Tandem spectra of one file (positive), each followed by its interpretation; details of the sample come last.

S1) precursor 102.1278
- (41.0386 1215) C3H5+ (loss of C3H11N)
- (41.9578 370)
- (44.0494 381)
- (46.0293 1659)
- (46.0659 3235) C2H8N+ (loss of C4H8)
- (55.9351 1045)
- (55.9570 1036)
- (56.0491 859)
- (57.0688 845) C4H9+ (loss of C2H7N)
- (57.9342 1276)
- (58.0651 10000) C3H8N+ (loss of C3H8)
- (72.0800 1152) C4H10N+ (loss of C2H6)
- (74.0579 607)
- (74.0959 2405) C4H12N+ (loss of C2H4)
- (83.9302 224)
- (102.1278 6270) C6H16N+ precursor
Assignment: [M+H]+ of C6H15N, probably Triethylamine, CCN(CC)CC. Likely class: Organonitrogen compounds.
Candidates for C6H15N [M+H]+, with the chance of each: 78% Triethylamine, CCN(CC)CC | 22% none of these

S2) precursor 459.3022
- (57.0700 585) C4H9+
- (235.0508 794) C12H12O3P+
- (291.1141 2734) C16H20O3P+
- (347.1761 10000) C20H28O3P+
- (348.1775 886)
- (403.2405 1976) C24H36O3P+ (loss of C4H8)
- (404.2429 292)
- (459.3035 233) C28H44O3P+ precursor
Assignment: Best ion formula, uncertain: C28H44O3P+. Likely class: Benzene and substituted derivatives.
Candidates for C28H43O3P [M+H]+, with the chance of each: 45% bis(2,4-ditert-butylphenyl) hydrogen phosphite, CC(C)(C)c1ccc(OP(O)Oc2ccc(C(C)(C)C)cc2C(C)(C)C)c(C(C)(C)C)c1 | 55% none of these

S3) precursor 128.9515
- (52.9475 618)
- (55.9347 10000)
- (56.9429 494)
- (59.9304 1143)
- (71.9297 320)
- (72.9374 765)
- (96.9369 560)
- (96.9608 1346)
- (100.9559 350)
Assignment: Reads as inorganic or metal-containing ion.

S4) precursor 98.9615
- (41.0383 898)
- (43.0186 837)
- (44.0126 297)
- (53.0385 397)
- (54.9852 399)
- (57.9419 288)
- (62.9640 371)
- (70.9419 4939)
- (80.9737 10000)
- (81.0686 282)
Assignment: Reads as inorganic or metal-containing ion.

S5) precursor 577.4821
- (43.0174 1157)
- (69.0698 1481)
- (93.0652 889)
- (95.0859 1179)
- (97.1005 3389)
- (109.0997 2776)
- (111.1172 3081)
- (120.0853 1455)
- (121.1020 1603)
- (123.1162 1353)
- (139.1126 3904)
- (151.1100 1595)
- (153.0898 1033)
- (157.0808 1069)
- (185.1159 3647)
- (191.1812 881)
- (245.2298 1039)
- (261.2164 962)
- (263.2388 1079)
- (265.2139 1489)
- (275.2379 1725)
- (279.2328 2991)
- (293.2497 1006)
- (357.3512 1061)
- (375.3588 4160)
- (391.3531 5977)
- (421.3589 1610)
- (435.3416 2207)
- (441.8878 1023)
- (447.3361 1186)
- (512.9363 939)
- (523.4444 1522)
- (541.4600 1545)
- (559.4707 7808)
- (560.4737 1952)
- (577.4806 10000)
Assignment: Best ion formula, uncertain: C36H65O5+. This spectrum alone may not be enough to confirm it.

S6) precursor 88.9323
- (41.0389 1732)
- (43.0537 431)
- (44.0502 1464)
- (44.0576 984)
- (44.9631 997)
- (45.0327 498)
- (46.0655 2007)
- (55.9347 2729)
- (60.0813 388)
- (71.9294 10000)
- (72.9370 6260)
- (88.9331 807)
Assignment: Likely iron adduct ion: FeHO2+.

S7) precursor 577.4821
- (81.0694 1663) C6H9+
- (83.0858 2098) C6H11+
- (95.0856 2698) C7H11+
- (97.1017 2527) C7H13+
- (121.1016 1329) C9H13+
- (125.0956 1265) C8H13O+
- (125.1332 651) C9H17+
- (139.1120 2524) C9H15O+
- (151.1382 676)
- (153.0925 867)
- (167.1045 974)
- (169.1196 1172)
- (171.1017 848) C9H15O3+
- (179.1408 714)
- (185.1151 1725)
- (195.1322 697)
- (201.1599 752)
- (221.1883 737) C15H25O+
- (235.2402 1278) C17H31+
- (263.2349 735) C18H31O+
- (277.2143 1197) C18H29O2+
- (279.2281 1740)
- (283.2292 870)
- (293.2440 1068)
- (349.2307 659)
- (375.3605 1117) C26H47O+
- (391.3569 4534) C26H47O2+
- (405.3684 1193)
- (429.3715 749) C29H49O2+
- (435.3406 2070)
- (447.3476 661) C28H47O4+
- (524.4528 961)
- (541.4614 858) C36H61O3+ (loss of 2 H2O)
- (559.4692 7197) C36H63O4+ (loss of H2O)
- (560.4725 704)
- (577.4814 10000) C36H65O5+ precursor
Assignment: Best ion formula, uncertain: C36H65O5+.

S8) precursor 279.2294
- (43.0179 795) C2H3O+
- (57.0690 815) C4H9+
- (67.0547 5352) C5H7+
- (69.0713 2112)
- (71.0497 286)
- (77.0377 658) C6H5+
- (81.0705 9258) C6H9+
- (83.0484 839) C5H7O+
- (83.0856 1222) C6H11+
- (85.0633 766)
- (93.0666 1302)
- (95.0857 7163) C7H11+
- (97.0621 751)
- (97.0988 286)
- (99.0789 693)
- (107.0835 1047)
- (109.1018 3577) C8H13+
- (119.0828 429)
- (121.0983 266)
- (133.1023 313)
- (135.1151 370)
- (137.1293 1561)
- (141.0679 475)
- (149.0239 1632)
- (154.1275 660)
- (159.8676 307)
- (163.1113 2267) C11H15O+
- (165.0938 259)
- (169.1187 281)
- (173.8865 471)
- (182.8617 252)
- (209.1502 811)
- (217.8601 301)
- (219.1726 10000) C15H23O+ (loss of C3H8O)
- (220.9395 239)
- (261.2210 240)
Assignment: Best ion formula, uncertain: C18H31O2+.

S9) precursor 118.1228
- (44.0502 7129) C2H6N+ (loss of C4H10O)
- (45.0341 3467) C2H5O+ (loss of C4H11N)
- (46.0652 332)
- (55.9346 327)
- (56.0500 290)
- (58.0655 6099) C3H8N+ (loss of C3H8O)
- (59.0734 10000)
- (59.9307 231)
- (60.0457 277)
- (70.0620 227)
- (71.9287 316)
- (72.0811 3838) C4H10N+ (loss of C2H6O)
- (74.0968 2048) C4H12N+ (loss of C2H4O)
- (85.9433 250)
- (100.0752 222)
- (100.1123 3345) C6H14N+ (loss of H2O)
- (118.1232 2101) C6H16NO+ precursor
Assignment: [M+H]+ of C6H15NO, probably N,N-Diethylethanolamine, CCN(CC)CCO. Likely class: Organonitrogen compounds.
Candidates for C6H15NO [M+H]+, with the chance of each: 80% N,N-Diethylethanolamine, CCN(CC)CCO | 20% none of these

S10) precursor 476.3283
- (201.1112 225)
- (235.0533 266)
- (291.1154 1167) C16H20O3P+
- (347.1758 10000) C20H28O3P+
- (348.1785 945)
- (379.2833 210)
- (403.2380 9634) C24H36O3P+ (loss of C4H11N)
- (404.2408 1159)
- (459.3009 3330) C28H44O3P+ (loss of NH3)
- (460.3082 587)
Assignment: Tentatively bis(2,4-ditert-butylphenyl) hydrogen phosphite, CC(C)(C)c1ccc(OP(O)Oc2ccc(C(C)(C)C)cc2C(C)(C)C)c(C(C)(C)C)c1 (C28H43O3P, [M+NH4]+). Likely class: Benzene and substituted derivatives.
Candidates for C28H43O3P [M+NH4]+, with the chance of each: 55% bis(2,4-ditert-butylphenyl) hydrogen phosphite, CC(C)(C)c1ccc(OP(O)Oc2ccc(C(C)(C)C)cc2C(C)(C)C)c(C(C)(C)C)c1 | 45% none of these

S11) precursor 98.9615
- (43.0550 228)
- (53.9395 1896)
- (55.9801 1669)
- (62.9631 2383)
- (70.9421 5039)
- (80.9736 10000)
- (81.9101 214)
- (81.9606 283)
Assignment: Reads as inorganic or metal-containing ion.

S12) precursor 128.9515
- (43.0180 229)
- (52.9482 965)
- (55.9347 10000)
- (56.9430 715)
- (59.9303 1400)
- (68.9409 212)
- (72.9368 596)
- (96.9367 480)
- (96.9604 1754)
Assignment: Reads as inorganic or metal-containing ion.

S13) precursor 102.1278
- (44.0496 1035) C2H6N+ (loss of C4H10)
- (46.0285 624)
- (46.0655 2715) C2H8N+ (loss of C4H8)
- (56.0491 426)
- (57.0694 1014) C4H9+ (loss of C2H7N)
- (57.9355 598)
- (58.0655 10000) C3H8N+ (loss of C3H8)
- (72.0820 750)
- (73.9347 809)
- (74.0970 4893) C4H12N+ (loss of C2H4)
- (102.1279 3247) C6H16N+ precursor
Assignment: [M+H]+ of C6H15N, probably Triethylamine, CCN(CC)CC. Likely class: Organonitrogen compounds.
Candidates for C6H15N [M+H]+, with the chance of each: 80% Triethylamine, CCN(CC)CC | 20% none of these

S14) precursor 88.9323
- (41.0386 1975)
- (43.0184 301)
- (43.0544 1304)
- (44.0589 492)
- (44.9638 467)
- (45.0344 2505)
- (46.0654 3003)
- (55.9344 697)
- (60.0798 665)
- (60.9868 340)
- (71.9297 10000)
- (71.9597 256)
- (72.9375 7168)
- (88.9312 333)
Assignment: Likely iron adduct ion: FeHO2+.

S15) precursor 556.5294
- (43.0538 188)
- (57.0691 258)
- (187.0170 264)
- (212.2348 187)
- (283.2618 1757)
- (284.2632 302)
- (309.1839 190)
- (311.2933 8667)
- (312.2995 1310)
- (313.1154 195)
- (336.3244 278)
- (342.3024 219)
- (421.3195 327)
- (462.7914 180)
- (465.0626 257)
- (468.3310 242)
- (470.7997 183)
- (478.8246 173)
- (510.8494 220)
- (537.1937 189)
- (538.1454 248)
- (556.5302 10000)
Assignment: Tentative formulas, best first: C34H70NO4+, score 0.73. Under C34H70NO4+: main product ions: 311.2933 C20H39O2+, 283.2618 C18H35O2+.

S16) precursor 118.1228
- (44.0501 8979) C2H6N+ (loss of C4H10O)
- (45.0341 3567) C2H5O+ (loss of C4H11N)
- (46.0658 1327) C2H8N+ (loss of C4H8O)
- (58.0655 9365) C3H8N+ (loss of C3H8O)
- (59.0735 10000)
- (61.9282 316)
- (67.9350 278)
- (70.0660 212)
- (71.9291 589)
- (72.0814 7573) C4H10N+ (loss of C2H6O)
- (72.9359 306)
- (74.0967 3342) C4H12N+ (loss of C2H4O)
- (76.9340 228)
- (100.1118 4529) C6H14N+ (loss of H2O)
- (118.1223 3452) C6H16NO+ precursor
Assignment: [M+H]+ of C6H15NO, probably N,N-Diethylethanolamine, CCN(CC)CCO. Likely class: Organonitrogen compounds.
Candidates for C6H15NO [M+H]+, with the chance of each: 80% N,N-Diethylethanolamine, CCN(CC)CCO | 20% none of these

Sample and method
Sample origin: Homo sapiens
Instrument: 6545 Q-TOF LC/MS
Dataset: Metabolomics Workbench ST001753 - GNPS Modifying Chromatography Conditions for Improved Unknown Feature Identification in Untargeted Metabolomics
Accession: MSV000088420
